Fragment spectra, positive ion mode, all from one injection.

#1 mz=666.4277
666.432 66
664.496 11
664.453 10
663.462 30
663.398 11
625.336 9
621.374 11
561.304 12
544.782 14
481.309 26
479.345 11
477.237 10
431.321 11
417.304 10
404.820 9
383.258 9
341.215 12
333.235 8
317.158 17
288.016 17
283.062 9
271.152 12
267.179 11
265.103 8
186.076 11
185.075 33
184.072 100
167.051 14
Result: Mass differences fit C2H7N to 621.374. The ion is C33H65NO10P+. A better scan would help confirm this. RT 6.5 min.

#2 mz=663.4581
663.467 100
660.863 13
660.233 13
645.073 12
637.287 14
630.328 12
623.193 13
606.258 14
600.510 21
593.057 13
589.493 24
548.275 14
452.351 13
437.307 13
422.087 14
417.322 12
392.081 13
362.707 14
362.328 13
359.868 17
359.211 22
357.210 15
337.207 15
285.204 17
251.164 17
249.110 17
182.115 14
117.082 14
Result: Tentative composition C33H68NaO11+. This ion alone may not settle the call. Some main peaks are unassigned, so the spectrum may be mixed. RT 6.5 min.

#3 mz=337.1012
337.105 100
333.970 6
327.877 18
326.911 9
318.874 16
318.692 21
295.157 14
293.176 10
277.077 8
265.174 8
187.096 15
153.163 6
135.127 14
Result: Tentative composition C18H18NaO5+. This ion alone may not settle the call. RT 6.6 min.

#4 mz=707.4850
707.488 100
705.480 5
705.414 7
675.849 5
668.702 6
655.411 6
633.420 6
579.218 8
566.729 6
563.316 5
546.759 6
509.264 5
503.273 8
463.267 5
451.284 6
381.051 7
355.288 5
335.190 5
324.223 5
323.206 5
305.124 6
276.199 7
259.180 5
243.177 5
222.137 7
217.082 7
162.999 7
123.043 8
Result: Tentative composition C35H72NaO12+. This ion alone may not settle the call. RT 6.6 min.

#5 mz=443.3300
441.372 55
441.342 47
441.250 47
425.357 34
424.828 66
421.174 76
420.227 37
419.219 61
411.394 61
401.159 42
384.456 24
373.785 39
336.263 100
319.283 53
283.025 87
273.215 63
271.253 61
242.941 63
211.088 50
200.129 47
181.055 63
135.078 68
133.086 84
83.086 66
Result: Tentative composition C23H48NaO6+. This ion alone may not settle the call. RT 6.6 min.

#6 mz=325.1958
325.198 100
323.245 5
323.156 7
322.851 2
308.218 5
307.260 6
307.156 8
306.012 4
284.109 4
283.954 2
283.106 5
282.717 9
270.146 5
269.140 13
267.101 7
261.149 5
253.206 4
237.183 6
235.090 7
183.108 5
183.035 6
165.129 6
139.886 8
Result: Tentative composition C16H30NaO5+. This ion alone may not settle the call. RT 6.7 min.

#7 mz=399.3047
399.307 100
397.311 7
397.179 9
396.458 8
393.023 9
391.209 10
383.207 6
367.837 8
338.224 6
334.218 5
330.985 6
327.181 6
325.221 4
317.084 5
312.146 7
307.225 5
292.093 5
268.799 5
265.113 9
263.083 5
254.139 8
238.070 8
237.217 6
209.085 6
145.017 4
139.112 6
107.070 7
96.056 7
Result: Tentative composition C21H44NaO5+. This ion alone may not settle the call. RT 6.7 min.

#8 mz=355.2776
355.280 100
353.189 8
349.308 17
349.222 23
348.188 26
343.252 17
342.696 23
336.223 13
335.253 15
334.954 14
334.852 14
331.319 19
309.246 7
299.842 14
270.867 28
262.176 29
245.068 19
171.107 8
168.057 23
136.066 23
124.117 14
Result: Tentative composition C19H40NaO4+. This ion alone may not settle the call. Some main peaks are unassigned, so the spectrum may be mixed. RT 6.7 min.

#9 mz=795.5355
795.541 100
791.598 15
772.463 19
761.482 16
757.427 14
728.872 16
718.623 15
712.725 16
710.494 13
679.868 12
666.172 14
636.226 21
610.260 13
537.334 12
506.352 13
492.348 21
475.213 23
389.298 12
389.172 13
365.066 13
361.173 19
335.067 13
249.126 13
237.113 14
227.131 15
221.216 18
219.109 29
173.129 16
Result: Tentative composition C39H80NaO14+. A better scan would help confirm this. Some main peaks are unassigned, so the spectrum may be mixed. RT 6.7 min.

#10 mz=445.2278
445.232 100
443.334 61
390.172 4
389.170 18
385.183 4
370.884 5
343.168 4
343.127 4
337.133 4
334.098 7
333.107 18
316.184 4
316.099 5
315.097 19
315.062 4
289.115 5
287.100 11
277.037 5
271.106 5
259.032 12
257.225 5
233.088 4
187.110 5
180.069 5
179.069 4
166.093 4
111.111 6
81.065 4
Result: Tentative composition C20H39NaO7P+. A better scan would help confirm this. Confidence 0.72. RT 6.7 min.
Chance of each structure for C20H39O7P [M+Na]+: dibutyl 2-dibutoxyphosphorylbutanedioate, CCCCOC(=O)CC(C(=O)OCCCC)P(=O)(OCCCC)OCCCC: 41% | not listed: 59%

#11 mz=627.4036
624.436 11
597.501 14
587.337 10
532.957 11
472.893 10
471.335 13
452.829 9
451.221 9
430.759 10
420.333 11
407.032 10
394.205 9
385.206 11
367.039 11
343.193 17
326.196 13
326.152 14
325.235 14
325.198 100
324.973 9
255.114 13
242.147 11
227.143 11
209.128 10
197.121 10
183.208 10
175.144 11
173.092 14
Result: Tentatively dibutyl 2-butoxybutanedioate, CCCCOC(=O)CC(OCCCC)C(=O)OCCCC (C16H30O5, [2M+Na]+). This ion alone may not settle the call. Confidence 0.52. RT 6.7 min.

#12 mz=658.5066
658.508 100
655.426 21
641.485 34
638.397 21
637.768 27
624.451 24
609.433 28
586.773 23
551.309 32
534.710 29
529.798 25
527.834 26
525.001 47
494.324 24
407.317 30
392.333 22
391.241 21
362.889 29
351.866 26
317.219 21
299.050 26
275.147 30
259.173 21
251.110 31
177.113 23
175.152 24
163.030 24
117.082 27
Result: Mass differences fit NH3 to 641.485. Tentative composition C33H72NO11+. A better scan would help confirm this. Some main peaks are unassigned, so the spectrum may be mixed. RT 6.7 min.

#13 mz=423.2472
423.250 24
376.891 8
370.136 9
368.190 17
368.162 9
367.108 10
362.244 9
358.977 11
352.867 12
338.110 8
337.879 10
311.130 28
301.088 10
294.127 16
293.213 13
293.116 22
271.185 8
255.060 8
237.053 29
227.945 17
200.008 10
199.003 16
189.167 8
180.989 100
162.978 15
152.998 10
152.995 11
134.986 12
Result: Likely formula C20H39O7P ([M+H]+, ion C20H40O7P+). A better scan would help confirm this. Confidence 0.76. RT 6.8 min.
Chance of each structure for C20H39O7P [M+H]+: dibutyl 2-dibutoxyphosphorylbutanedioate, CCCCOC(=O)CC(C(=O)OCCCC)P(=O)(OCCCC)OCCCC: 28% | (1,4-dioctoxy-1,4-dioxobutan-2-yl)phosphonic acid, CCCCCCCCOC(=O)CC(C(=O)OCCCCCCCC)P(=O)(O)O: 12% | not listed: 60%

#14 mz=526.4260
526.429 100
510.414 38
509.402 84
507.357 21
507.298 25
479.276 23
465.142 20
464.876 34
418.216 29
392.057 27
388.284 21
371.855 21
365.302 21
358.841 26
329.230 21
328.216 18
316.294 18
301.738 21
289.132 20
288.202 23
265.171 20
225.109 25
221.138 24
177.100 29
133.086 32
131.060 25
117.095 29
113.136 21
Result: Mass differences fit NH3 to 509.402. Tentative composition C27H60NO8+. A better scan would help confirm this. Some main peaks are unassigned, so the spectrum may be mixed. RT 6.8 min.

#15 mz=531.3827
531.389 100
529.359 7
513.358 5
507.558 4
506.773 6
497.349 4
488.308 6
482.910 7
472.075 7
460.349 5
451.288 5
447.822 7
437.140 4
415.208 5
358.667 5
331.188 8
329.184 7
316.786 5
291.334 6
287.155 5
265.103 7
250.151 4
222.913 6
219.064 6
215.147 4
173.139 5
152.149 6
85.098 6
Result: Tentative composition C27H56NaO8+. This ion alone may not settle the call. RT 6.9 min.

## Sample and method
Instrument: maXis
Method: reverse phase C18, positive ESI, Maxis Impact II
Run type: blank
Title: Lululemon clothes study
